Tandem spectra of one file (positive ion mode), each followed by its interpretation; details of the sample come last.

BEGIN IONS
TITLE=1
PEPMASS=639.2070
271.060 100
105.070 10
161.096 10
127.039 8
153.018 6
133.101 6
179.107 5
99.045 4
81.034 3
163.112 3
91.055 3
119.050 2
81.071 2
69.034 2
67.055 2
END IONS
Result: Formula candidates: C33H35O13+ 0.59. The first would be C33H34O13 as [M+H]+. Under C33H35O13+: assigned ions: 271.060 C15H11O5+, 179.107 C11H15O2+, 161.096 C11H13O+, 153.018 C7H5O4+, 133.101 C10H13+, 127.039 C6H7O3+, 105.070 C8H9+, 99.045 C5H7O2+. Energy setting: 27.5.

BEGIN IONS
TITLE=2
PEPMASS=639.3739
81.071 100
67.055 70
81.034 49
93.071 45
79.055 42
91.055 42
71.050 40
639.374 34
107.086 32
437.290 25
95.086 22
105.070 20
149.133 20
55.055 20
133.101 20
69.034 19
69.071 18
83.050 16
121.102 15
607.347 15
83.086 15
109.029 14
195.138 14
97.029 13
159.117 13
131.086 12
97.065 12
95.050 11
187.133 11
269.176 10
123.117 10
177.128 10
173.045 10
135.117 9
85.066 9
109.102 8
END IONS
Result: Mass differences fit CH4O to 607.347. Low-mass fragments fit 173.045 C7H9O5+, 159.117 C12H15+, 149.133 C11H17+, 135.117 C10H15+, 133.101 C10H13+, 131.086 C10H11+, 123.117 C9H15+, 121.102 C9H13+, 109.102 C8H13+, 109.029 C6H5O2+, 107.086 C8H11+, 105.070 C8H9+, 97.029 C5H5O2+, 95.086 C7H11+, 91.055 C7H7+. Often a marker: 91.055 (benzyl or tropylium); isomers are possible. Energy setting: 27.5.

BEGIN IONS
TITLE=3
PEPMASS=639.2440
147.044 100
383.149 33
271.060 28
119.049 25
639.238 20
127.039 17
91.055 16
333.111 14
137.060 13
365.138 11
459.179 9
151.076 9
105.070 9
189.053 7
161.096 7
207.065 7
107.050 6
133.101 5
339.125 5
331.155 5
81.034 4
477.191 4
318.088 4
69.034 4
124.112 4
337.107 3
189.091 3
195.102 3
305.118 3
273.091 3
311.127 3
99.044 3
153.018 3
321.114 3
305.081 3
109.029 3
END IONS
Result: Best ion formula, uncertain: C34H39O12+. Confidence 0.59. Energy setting: 27.5.
Peaks:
- 639.238 = C34H39O12+ (precursor)
- 477.191 = C28H29O7+
- 383.149 = C22H23O6+
- 365.138 = C22H21O5+
- 331.155 = C19H23O5+
- 271.060 = C15H11O5+
- 207.065 = C11H11O4+
- 161.096 = C11H13O+
- 151.076 = C9H11O2+
- 147.044 = C9H7O2+
- 137.060 = C8H9O2+
- 133.101 = C10H13+
- 127.039 = C6H7O3+
- 119.049 = C8H7O+
- 107.050 = C7H7O+
- 105.070 = C8H9+
- 91.055 = C7H7+
- 81.034 = C5H5O+
- 69.034 = C4H5O+

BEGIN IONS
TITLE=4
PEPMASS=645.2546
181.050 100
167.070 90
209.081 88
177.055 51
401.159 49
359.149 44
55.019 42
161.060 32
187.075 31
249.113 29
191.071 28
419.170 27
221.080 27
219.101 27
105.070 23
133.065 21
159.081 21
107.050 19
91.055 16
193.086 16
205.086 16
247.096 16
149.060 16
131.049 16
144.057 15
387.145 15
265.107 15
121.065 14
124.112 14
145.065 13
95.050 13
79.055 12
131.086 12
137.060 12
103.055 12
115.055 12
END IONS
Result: Likely formula C33H40O13 ([M+H]+, ion C33H41O13+). Confidence 0.75. Energy setting: 27.5.
Ranked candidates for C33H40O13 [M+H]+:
- COc1cc(C2OCC3C(c4cc(OC)c(OC(CO)C(O)c5ccc(OC)c(O)c5OC)c(OC)c4)OCC23)cc(OC)c1O (8%)
- COc1cc(C(O)C(CO)Oc2c(OC)cc(C3OCC4C(c5cc(OC)c(O)c(OC)c5)OCC34)cc2OC)cc(OC)c1O (5%)
- other (87%)
Peaks:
- 419.170 = C22H27O8+
- 401.159 = C22H25O7+
- 387.145 = C21H23O7+
- 359.149 = C20H23O6+
- 265.107 = C14H17O5+
- 249.113 = C14H17O4+
- 247.096 = C14H15O4+
- 219.101 = C13H15O3+
- 209.081 = C11H13O4+
- 205.086 = C12H13O3+
- 193.086 = C11H13O3+
- 191.071 = C11H11O3+
- 187.075 = C12H11O2+
- 181.050 = C9H9O4+
- 177.055 = C10H9O3+
- 167.070 = C9H11O3+
- 161.060 = C10H9O2+
- 159.081 = C11H11O+
- 149.060 = C9H9O2+
- 145.065 = C10H9O+
- 144.057 = C10H8O+•
- 137.060 = C8H9O2+
- 133.065 = C9H9O+
- 131.086 = C10H11+
- 131.049 = C9H7O+
- 121.065 = C8H9O+
- 115.055 = C9H7+
- 107.050 = C7H7O+
- 105.070 = C8H9+
- 103.055 = C8H7+
- 95.050 = C6H7O+
- 91.055 = C7H7+
- 79.055 = C6H7+
- 55.019 = C3H3O+

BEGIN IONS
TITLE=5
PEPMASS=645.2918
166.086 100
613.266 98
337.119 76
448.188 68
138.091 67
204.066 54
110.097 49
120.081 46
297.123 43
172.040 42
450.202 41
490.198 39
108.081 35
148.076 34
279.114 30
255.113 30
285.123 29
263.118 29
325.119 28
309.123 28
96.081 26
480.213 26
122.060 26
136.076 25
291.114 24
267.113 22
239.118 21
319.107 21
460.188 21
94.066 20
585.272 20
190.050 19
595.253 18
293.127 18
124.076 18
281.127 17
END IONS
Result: Likely formula C35H40N4O8 ([M+H]+, ion C35H41N4O8+). Confidence 0.75. Energy setting: 27.5.
Ranked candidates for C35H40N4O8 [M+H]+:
- C=CC1=C(C)C(Cc2[nH]c(C3c4[nH]c(Cc5[nH]c(C=O)c(C)c5CCO)c(C)c4C(=O)C3C(=O)OC)c(CCC(=O)O)c2C)NC1=O (38%)
- C=CC1C(=O)NC(Cc2[nH]c(C3c4[nH]c(Cc5[nH]c(C=O)c(C)c5CCO)c(C)c4C(=O)C3C(=O)OC)c(CCC(=O)O)c2C)=C1C (9%)
- other (53%)
Peaks:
- 613.266 = C34H37N4O7+
- 585.272 = C33H37N4O6+
- 490.198 = C27H28N3O6+
- 480.213 = C26H30N3O6+
- 460.188 = C26H26N3O5+
- 450.202 = C22H30N2O8+•
- 448.188 = C25H26N3O5+
- 337.119 = C19H17N2O4+
- 325.119 = C18H17N2O4+
- 319.107 = C19H15N2O3+
- 309.123 = C18H17N2O3+
- 297.123 = C17H17N2O3+
- 293.127 = C15H19NO5+•
- 291.114 = C18H15N2O2+
- 285.123 = C16H17N2O3+
- 281.127 = C14H19NO5+•
- 279.114 = C17H15N2O2+
- 267.113 = C16H15N2O2+
- 263.118 = C17H15N2O+
- 255.113 = C15H15N2O2+
- 239.118 = C15H15N2O+
- 204.066 = C11H10NO3+
- 190.050 = C10H8NO3+
- 172.040 = C10H6NO2+
- 166.086 = C9H12NO2+
- 148.076 = C9H10NO+
- 138.091 = C8H12NO+
- 136.076 = C8H10NO+
- 124.076 = C7H10NO+
- 122.060 = C7H8NO+
- 120.081 = C8H10N+
- 110.097 = C7H12N+
- 108.081 = C7H10N+
- 96.081 = C6H10N+
- 94.066 = C6H8N+

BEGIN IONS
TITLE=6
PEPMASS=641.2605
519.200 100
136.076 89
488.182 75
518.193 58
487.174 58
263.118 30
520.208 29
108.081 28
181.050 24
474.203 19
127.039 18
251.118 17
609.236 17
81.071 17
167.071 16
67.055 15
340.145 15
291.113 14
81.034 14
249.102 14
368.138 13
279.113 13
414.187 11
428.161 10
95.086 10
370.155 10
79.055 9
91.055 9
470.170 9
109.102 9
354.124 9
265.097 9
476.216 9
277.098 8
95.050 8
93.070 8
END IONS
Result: Mass differences fit CH4O to 609.236. Low-mass fragments fit 167.071 C9H11O3+, 136.076 C8H10NO+, 127.039 C6H7O3+, 109.102 C8H13+, 108.081 C7H10N+, 95.086 C7H11+, 95.050 C6H7O+, 93.070 C7H9+, 91.055 C7H7+, 81.034 C5H5O+. Often a marker: 136.076 (tyrosine immonium); isomers are possible. Energy setting: 27.5.

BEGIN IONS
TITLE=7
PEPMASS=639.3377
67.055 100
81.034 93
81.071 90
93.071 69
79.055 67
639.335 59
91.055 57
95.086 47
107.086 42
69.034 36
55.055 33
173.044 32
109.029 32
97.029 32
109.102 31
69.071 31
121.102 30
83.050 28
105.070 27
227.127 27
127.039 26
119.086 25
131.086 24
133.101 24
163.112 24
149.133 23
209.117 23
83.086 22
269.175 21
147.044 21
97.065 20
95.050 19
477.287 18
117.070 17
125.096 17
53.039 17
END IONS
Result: Low-mass fragments fit 173.044 C7H9O5+, 163.112 C11H15O+, 149.133 C11H17+, 133.101 C10H13+, 131.086 C10H11+, 127.039 C6H7O3+, 125.096 C8H13O+, 121.102 C9H13+, 119.086 C9H11+, 117.070 C9H9+, 109.102 C8H13+, 109.029 C6H5O2+, 107.086 C8H11+, 105.070 C8H9+, 97.065 C6H9O+, 97.029 C5H5O2+, 95.086 C7H11+, 95.050 C6H7O+, 91.055 C7H7+. Often a marker: 91.055 (benzyl or tropylium); isomers are possible. Energy setting: 27.5.

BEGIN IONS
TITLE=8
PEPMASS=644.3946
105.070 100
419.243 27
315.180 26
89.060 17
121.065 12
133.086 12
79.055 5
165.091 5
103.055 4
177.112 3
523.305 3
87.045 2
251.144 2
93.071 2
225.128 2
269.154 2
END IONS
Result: Low-mass fragments fit 133.086 C6H13O3+, 121.065 C8H9O+, 105.070 C8H9+. Energy setting: 27.5.

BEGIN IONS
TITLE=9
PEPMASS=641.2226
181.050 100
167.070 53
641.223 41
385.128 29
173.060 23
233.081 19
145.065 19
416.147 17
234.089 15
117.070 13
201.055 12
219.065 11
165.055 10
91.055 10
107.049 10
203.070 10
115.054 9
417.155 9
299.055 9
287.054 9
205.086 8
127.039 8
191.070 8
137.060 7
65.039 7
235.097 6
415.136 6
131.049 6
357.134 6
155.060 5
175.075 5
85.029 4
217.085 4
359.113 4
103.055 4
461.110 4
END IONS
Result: Likely formula C33H36O13 ([M+H]+, ion C33H37O13+). Confidence 0.76. Energy setting: 27.5.
Peaks:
- 641.223 = C33H37O13+ (precursor)
- 461.110 = C22H21O11+
- 417.155 = C22H25O8+
- 416.147 = C22H24O8+•
- 385.128 = C21H21O7+
- 359.113 = C19H19O7+
- 357.134 = C20H21O6+
- 299.055 = C16H11O6+
- 235.097 = C13H15O4+
- 234.089 = C13H14O4+•
- 233.081 = C13H13O4+
- 219.065 = C12H11O4+
- 205.086 = C12H13O3+
- 203.070 = C12H11O3+
- 201.055 = C12H9O3+
- 191.070 = C11H11O3+
- 181.050 = C9H9O4+
- 175.075 = C11H11O2+
- 173.060 = C11H9O2+
- 167.070 = C9H11O3+
- 165.055 = C9H9O3+
- 145.065 = C10H9O+
- 137.060 = C8H9O2+
- 131.049 = C9H7O+
- 127.039 = C6H7O3+
- 117.070 = C9H9+
- 115.054 = C9H7+
- 107.049 = C7H7O+
- 103.055 = C8H7+
- 91.055 = C7H7+
- 85.029 = C4H5O2+
- 65.039 = C5H5+

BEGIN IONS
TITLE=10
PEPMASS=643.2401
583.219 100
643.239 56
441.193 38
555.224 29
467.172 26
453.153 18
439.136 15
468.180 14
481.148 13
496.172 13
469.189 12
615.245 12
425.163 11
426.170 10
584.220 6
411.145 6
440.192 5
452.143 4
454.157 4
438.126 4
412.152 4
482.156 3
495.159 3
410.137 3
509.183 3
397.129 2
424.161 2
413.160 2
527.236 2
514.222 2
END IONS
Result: Best ion formula, uncertain: C34H35N4O9+. Confidence 0.81. Energy setting: 27.5.
Peaks:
- 643.239 = C34H35N4O9+ (precursor)
- 615.245 = C33H35N4O8+
- 583.219 = C32H31N4O7+
- 555.224 = C31H31N4O6+
- 496.172 = C25H26N3O8+
- 481.148 = C24H23N3O8+•
- 469.189 = C27H25N4O4+
- 453.153 = C23H23N3O7+•
- 441.193 = C26H25N4O3+
- 426.170 = C27H24NO4+
- 425.163 = C27H23NO4+•

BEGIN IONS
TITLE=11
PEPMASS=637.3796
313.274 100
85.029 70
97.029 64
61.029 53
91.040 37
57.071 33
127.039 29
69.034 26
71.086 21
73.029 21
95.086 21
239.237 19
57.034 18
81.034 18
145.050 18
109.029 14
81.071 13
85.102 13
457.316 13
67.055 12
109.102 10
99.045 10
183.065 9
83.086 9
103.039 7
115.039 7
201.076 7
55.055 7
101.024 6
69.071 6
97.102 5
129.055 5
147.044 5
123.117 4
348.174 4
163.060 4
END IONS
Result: Best ion formula, uncertain: C31H57O13+. Energy setting: 27.5.
Peaks:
- 457.316 = C25H45O7+
- 313.274 = C19H37O3+
- 239.237 = C16H31O+
- 201.076 = C9H13O5+
- 183.065 = C9H11O4+
- 147.044 = C9H7O2+
- 145.050 = C6H9O4+
- 129.055 = C6H9O3+
- 127.039 = C6H7O3+
- 123.117 = C9H15+
- 115.039 = C5H7O3+
- 109.102 = C8H13+
- 109.029 = C6H5O2+
- 103.039 = C4H7O3+
- 101.024 = C4H5O3+
- 99.045 = C5H7O2+
- 97.102 = C7H13+
- 97.029 = C5H5O2+
- 95.086 = C7H11+
- 91.040 = C3H7O3+
- 85.102 = C6H13+
- 85.029 = C4H5O2+
- 83.086 = C6H11+
- 81.071 = C6H9+
- 81.034 = C5H5O+
- 73.029 = C3H5O2+
- 71.086 = C5H11+
- 69.071 = C5H9+
- 69.034 = C4H5O+
- 67.055 = C5H7+
- 61.029 = C2H5O2+
- 57.071 = C4H9+
- 57.034 = C3H5O+
- 55.055 = C4H7+

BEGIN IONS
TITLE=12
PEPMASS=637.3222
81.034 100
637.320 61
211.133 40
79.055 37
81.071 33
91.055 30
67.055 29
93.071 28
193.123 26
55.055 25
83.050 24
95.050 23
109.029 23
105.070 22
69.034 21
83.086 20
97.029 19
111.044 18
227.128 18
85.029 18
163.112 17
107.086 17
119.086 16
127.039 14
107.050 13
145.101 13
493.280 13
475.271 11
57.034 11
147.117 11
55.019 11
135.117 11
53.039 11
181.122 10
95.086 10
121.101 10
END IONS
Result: Best ion formula, uncertain: C33H49O12+. Confidence 0.56. Energy setting: 27.5.
Peaks:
- 637.320 = C33H49O12+ (precursor)
- 493.280 = C27H41O8+
- 475.271 = C27H39O7+
- 227.128 = C12H19O4+
- 211.133 = C12H19O3+
- 193.123 = C12H17O2+
- 181.122 = C11H17O2+
- 163.112 = C11H15O+
- 147.117 = C11H15+
- 145.101 = C11H13+
- 135.117 = C10H15+
- 127.039 = C6H7O3+
- 121.101 = C9H13+
- 119.086 = C9H11+
- 111.044 = C6H7O2+
- 109.029 = C6H5O2+
- 107.086 = C8H11+
- 107.050 = C7H7O+
- 105.070 = C8H9+
- 97.029 = C5H5O2+
- 95.086 = C7H11+
- 95.050 = C6H7O+
- 93.071 = C7H9+
- 91.055 = C7H7+
- 85.029 = C4H5O2+
- 83.086 = C6H11+
- 83.050 = C5H7O+
- 81.071 = C6H9+
- 81.034 = C5H5O+
- 79.055 = C6H7+
- 69.034 = C4H5O+
- 67.055 = C5H7+
- 57.034 = C3H5O+
- 55.055 = C4H7+
- 55.019 = C3H3O+
- 53.039 = C4H5+

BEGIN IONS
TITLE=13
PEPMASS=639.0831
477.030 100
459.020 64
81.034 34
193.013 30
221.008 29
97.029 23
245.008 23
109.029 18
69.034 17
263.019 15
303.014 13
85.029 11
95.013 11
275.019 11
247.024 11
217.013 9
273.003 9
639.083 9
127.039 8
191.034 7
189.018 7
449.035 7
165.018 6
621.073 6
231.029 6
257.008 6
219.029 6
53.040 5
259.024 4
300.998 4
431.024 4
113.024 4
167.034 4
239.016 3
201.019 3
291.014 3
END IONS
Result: Mass differences fit C6H10O5 to 477.030, C6H12O6 to 459.020. Low-mass fragments fit 127.039 C6H7O3+, 109.029 C6H5O2+, 97.029 C5H5O2+, 95.013 C5H3O2+. Formula candidates: C18H29N2O19P2+ 0.10. Energy setting: 27.5.

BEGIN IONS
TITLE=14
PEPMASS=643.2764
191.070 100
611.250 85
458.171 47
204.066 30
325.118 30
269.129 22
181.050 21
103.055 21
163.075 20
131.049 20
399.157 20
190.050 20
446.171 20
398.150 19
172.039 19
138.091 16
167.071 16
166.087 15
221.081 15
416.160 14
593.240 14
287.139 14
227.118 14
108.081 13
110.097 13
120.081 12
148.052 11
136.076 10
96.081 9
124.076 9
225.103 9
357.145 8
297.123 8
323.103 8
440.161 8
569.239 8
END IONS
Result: Tentatively Ep-PxB-6, C=CC1=C(C)C(=Cc2[nH]c(C3c4[nH]c(Cc5[nH]c(C=O)c(C)c5CCO)c(C)c4C(=O)C3C(=O)OC)c(CCC(=O)O)c2C)NC1=O (C35H38N4O8, [M+H]+). Confidence 0.57. Energy setting: 27.5.
Ranked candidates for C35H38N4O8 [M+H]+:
- Ep-PxB-6, C=CC1=C(C)C(=Cc2[nH]c(C3c4[nH]c(Cc5[nH]c(C=O)c(C)c5CCO)c(C)c4C(=O)C3C(=O)OC)c(CCC(=O)O)c2C)NC1=O (57%)
- other (43%)
Peaks:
- 611.250 = C34H35N4O7+
- 593.240 = C34H33N4O6+
- 569.239 = C32H33N4O6+
- 458.171 = C26H24N3O5+
- 446.171 = C25H24N3O5+
- 440.161 = C26H22N3O4+
- 416.160 = C24H22N3O4+
- 398.150 = C24H20N3O3+
- 357.145 = C19H21N2O5+
- 325.118 = C18H17N2O4+
- 323.103 = C18H15N2O4+
- 297.123 = C17H17N2O3+
- 287.139 = C16H19N2O3+
- 269.129 = C16H17N2O2+
- 227.118 = C14H15N2O+
- 225.103 = C14H13N2O+
- 221.081 = C12H13O4+
- 204.066 = C11H10NO3+
- 191.070 = C11H11O3+
- 190.050 = C10H8NO3+
- 181.050 = C9H9O4+
- 172.039 = C10H6NO2+
- 167.071 = C9H11O3+
- 166.087 = C9H12NO2+
- 163.075 = C10H11O2+
- 148.052 = C9H8O2+•
- 138.091 = C8H12NO+
- 136.076 = C8H10NO+
- 131.049 = C9H7O+
- 124.076 = C7H10NO+
- 120.081 = C8H10N+
- 110.097 = C7H12N+
- 108.081 = C7H10N+
- 103.055 = C8H7+
- 96.081 = C6H10N+

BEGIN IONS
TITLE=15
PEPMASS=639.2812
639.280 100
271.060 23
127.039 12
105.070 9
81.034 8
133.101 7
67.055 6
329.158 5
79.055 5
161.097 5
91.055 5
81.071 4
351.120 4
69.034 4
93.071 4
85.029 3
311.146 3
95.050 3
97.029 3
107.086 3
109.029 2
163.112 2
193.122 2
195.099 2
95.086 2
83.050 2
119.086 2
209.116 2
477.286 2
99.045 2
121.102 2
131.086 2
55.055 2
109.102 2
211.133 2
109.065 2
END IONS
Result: Best ion formula, uncertain: C36H39N4O7+. This spectrum alone may not be enough to confirm it. Confidence 0.61. Energy setting: 27.5.
Peaks:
- 639.280 = C36H39N4O7+ (precursor)
- 329.158 = C14H23N3O6+•
- 271.060 = C15H11O5+
- 211.133 = C12H19O3+
- 193.122 = C10H15N3O+•
- 163.112 = C11H15O+
- 161.097 = C11H13O+
- 133.101 = C10H13+
- 131.086 = C10H11+
- 127.039 = C6H7O3+
- 121.102 = C9H13+
- 119.086 = C9H11+
- 109.102 = C8H13+
- 109.065 = C7H9O+
- 109.029 = C6H5O2+
- 107.086 = C8H11+
- 105.070 = C8H9+
- 99.045 = C5H7O2+
- 97.029 = C5H5O2+
- 95.086 = C7H11+
- 95.050 = C6H7O+
- 93.071 = C7H9+
- 91.055 = C7H7+
- 85.029 = C4H5O2+
- 83.050 = C5H7O+
- 81.071 = C6H9+
- 81.034 = C5H5O+
- 79.055 = C6H7+
- 69.034 = C4H5O+
- 67.055 = C5H7+
- 55.055 = C4H7+

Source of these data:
Study organism: Punica granatum
MS platform: Q Exactive
Dataset: Reference metabolome of Punica granatum, several tissues, redundant spectra removed
